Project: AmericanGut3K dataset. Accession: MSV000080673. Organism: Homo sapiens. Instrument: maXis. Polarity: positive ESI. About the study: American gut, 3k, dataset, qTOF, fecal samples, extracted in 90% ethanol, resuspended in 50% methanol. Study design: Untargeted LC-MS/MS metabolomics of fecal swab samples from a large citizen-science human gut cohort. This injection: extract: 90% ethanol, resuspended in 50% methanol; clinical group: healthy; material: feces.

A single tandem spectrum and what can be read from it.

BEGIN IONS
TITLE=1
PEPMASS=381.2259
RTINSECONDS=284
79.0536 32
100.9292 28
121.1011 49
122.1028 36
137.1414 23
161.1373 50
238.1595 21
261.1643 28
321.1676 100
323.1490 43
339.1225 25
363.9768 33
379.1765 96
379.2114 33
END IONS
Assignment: Fragments with one fitting formula: 121.1011 C9H13+, 79.0536 C6H7+. Formula: undetermined. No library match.
